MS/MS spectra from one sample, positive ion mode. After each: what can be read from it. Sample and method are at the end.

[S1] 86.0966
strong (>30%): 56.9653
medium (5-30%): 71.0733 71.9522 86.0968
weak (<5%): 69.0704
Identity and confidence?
Ion formula probably C5H12N+. Another ion of the same compound would help confirm this. Much of the strong signal is not assigned to this ion. Eluted at 160 s.

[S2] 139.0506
strong (>30%): 74.0967 116.9665 121.0400 [C6H5N2O+ (loss of H2O)] 139.0506 [precursor]
medium (5-30%): 80.9453 93.0451 [C5H5N2+ (loss of CH2O2)] 95.0607 [C5H7N2+ (loss of CO2)] 111.9688 114.0892
weak (<5%): 54.9474 70.9420 84.9601 88.9527 97.0403 98.9559 115.9705 122.0433 129.9792
Identity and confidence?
[M+H]+ of C6H6N2O2; best candidate, uncertain: Urocanic acid, O=C(O)C=Cc1cnc[nH]1. The call may need more than this one scan. (p = 0.53). Eluted at 121 s.
Possible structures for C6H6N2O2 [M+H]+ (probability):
  Urocanic acid, O=C(O)C=Cc1cnc[nH]1, p=0.53
  2-(1H-pyrimidin-6-ylidene)acetic acid, O=C(O)C=C1C=CN=CN1, p=0.03
  not listed, p=0.44

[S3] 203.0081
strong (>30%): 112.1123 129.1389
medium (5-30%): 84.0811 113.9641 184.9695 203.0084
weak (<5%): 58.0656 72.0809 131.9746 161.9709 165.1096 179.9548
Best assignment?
No confident formula. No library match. Eluted at 166 s.

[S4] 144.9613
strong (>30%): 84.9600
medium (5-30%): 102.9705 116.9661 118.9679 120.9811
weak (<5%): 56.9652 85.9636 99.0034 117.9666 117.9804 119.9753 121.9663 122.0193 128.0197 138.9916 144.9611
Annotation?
Likely inorganic or metal-containing ion. (p = 0.80). Eluted at 181 s.

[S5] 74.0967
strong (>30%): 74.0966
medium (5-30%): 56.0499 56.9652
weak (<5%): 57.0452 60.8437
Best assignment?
Ion formula probably C4H12N+. Eluted at 138 s.

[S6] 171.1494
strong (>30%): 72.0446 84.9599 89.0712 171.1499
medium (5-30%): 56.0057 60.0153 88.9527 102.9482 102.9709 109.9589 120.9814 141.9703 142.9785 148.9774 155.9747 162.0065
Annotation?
Ion formula probably C9H19N2O+. Eluted at 165 s.

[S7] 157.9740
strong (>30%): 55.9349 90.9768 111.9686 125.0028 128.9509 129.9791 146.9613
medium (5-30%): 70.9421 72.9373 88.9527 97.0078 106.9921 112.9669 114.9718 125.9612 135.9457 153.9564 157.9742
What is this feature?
Likely inorganic or metal-containing ion. (p = 0.80). Eluted at 98 s.

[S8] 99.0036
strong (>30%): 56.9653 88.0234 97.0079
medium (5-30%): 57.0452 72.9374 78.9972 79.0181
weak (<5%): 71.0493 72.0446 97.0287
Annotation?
No confident formula. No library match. Eluted at 114 s.

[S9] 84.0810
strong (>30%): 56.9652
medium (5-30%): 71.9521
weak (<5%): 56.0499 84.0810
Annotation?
Ion formula probably C5H10N+. The call may need more than this one scan. Much of the strong signal is not assigned to this ion. Eluted at 136 s.

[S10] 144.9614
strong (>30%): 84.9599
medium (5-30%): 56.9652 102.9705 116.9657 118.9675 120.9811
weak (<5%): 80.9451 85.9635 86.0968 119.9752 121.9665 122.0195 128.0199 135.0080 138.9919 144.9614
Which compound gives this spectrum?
Likely inorganic or metal-containing ion. (p = 0.80). Eluted at 143 s.

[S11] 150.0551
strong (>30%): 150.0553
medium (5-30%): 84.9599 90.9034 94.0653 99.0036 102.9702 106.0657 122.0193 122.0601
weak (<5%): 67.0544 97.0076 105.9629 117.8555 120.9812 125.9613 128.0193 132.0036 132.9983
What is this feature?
Ion formula C8H8NO2+; adduct and structure open. Eluted at 115 s.

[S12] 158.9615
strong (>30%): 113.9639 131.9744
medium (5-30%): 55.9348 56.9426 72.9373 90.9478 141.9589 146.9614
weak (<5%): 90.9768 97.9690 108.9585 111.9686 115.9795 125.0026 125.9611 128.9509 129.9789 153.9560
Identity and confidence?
Likely inorganic or metal-containing ion. (p = 0.80). Eluted at 183 s.

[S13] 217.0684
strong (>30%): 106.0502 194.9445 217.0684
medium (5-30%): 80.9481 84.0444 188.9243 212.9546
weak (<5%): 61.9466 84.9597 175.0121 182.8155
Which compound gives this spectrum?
No confident formula. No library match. Eluted at 88 s.

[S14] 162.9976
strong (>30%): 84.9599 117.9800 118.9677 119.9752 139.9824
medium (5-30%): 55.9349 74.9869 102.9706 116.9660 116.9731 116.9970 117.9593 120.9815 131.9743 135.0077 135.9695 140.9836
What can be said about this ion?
Likely inorganic or metal-containing ion. (p = 0.80). Eluted at 139 s.

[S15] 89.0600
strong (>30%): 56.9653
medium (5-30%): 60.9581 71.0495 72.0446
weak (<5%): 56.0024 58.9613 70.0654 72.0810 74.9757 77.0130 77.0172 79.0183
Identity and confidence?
Mass differences fit H2O to 71.0495. No confident formula. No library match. Eluted at 113 s.

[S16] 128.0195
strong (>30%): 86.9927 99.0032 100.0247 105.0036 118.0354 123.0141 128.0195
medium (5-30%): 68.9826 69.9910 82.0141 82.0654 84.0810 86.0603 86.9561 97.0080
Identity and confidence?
Reads as magnesium adduct ion (MgC3H6NO3+). (p = 0.73). Eluted at 184 s.

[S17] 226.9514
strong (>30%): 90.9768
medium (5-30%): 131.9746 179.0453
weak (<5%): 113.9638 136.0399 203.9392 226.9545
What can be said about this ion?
Likely inorganic or metal-containing ion. (p = 0.65). Eluted at 147 s.

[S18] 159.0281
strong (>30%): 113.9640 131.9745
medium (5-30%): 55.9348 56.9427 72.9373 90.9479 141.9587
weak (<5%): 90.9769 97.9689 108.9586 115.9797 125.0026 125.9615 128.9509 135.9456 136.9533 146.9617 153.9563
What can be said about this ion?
Likely inorganic or metal-containing ion. (p = 0.80). Eluted at 137 s.

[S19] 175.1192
strong (>30%): 60.0561 70.0654 [C4H8N+] 72.0810 [C4H10N+] 116.0714 [C5H10NO2+ (loss of CH5N3)] 118.0866 [C5H12NO2+ (loss of CH3N3)] 125.0030 129.1026 175.1196 [precursor]
medium (5-30%): 84.9601 88.0218 97.0078 106.9922 112.0865 [C5H10N3+ (loss of CH5NO2)] 130.0327 130.0976 [C5H12N3O+ (loss of CH3NO)] 144.9657 158.0028 158.0938
What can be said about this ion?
Likely Arginine, NC(N)=NCCCC(N)C(=O)O (C6H14N4O2, [M+H]+). (p = 0.79). Eluted at 162 s.
Possible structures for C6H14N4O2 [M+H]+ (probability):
  Arginine, NC(N)=NCCCC(N)C(=O)O, p=0.79
  not listed, p=0.21

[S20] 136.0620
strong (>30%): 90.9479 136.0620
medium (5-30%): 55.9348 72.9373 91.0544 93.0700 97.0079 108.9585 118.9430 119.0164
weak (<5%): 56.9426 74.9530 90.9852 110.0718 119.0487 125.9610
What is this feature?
Ion formula probably C5H6N5+. Much of the strong signal is not assigned to this ion. Eluted at 92 s.

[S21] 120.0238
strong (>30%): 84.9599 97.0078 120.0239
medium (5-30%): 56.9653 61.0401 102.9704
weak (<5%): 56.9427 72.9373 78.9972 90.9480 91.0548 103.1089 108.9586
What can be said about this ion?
Likely inorganic or metal-containing ion. (p = 0.80). Eluted at 98 s.

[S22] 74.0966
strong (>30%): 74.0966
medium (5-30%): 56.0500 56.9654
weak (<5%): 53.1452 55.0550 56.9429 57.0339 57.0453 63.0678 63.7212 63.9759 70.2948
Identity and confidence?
Ion formula probably C4H12N+. Eluted at 104 s.

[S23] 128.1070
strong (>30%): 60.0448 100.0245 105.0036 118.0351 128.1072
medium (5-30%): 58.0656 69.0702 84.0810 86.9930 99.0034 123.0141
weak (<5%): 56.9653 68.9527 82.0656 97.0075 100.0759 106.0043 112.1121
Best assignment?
Ion formula probably C7H14NO+. Eluted at 180 s.

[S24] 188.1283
strong (>30%): 188.1285 [precursor]
medium (5-30%): 56.9652 69.0338 [C4H5O+] 79.0545 [C6H7+] 86.0603 [C4H8NO+] 107.0858 [C8H11+ (loss of CH7NO3)] 113.9640 131.9743
weak (<5%): 72.0811 [C4H10N+] 84.9601 114.9958 116.0023 121.9728 124.1127 [C8H14N+ (loss of CH2O2 + H2O)] 127.0837 151.8259 159.9692 170.1179 [C9H16NO2+ (loss of H2O)]
Identity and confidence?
Ion formula probably C9H18NO3+. The call may need more than this one scan. (p = 0.84). Eluted at 89 s.

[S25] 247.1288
strong (>30%): 72.0809 [C4H10N+] 84.0446 [C4H6NO+] 118.0863 [C5H12NO2+] 183.1131 [C9H15N2O2+ (loss of CH2O2 + H2O)]
medium (5-30%): 86.0966 [C5H12N+] 102.0553 [C4H8NO2+] 120.8859 184.1172 229.1187 [C10H17N2O4+ (loss of H2O)] 239.9823
weak (<5%): 54.9936 69.0479 219.7559
Best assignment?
[M+H]+ of C10H18N2O5; a weak lead is H-glu-val-oh, CC(C)C(NC(=O)C(N)CCC(=O)O)C(=O)O or something close to it. (p = 0.64). Eluted at 178 s.
Possible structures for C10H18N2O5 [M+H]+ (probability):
  H-glu-val-oh, CC(C)C(NC(=O)C(N)CCC(=O)O)C(=O)O, p=0.64
  gamma-glutamylvaline, CC(C)C(NC(=O)CCC(N)C(=O)O)C(=O)O, p=0.04
  not listed, p=0.32

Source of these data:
Sample metadata: run type: pooled QC; method: positive mode, data-dependent MS2, Q Exactive
Title: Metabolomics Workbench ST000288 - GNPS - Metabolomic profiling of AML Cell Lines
Keywords: Metabolomics Workbench, ST000288, In vitro study
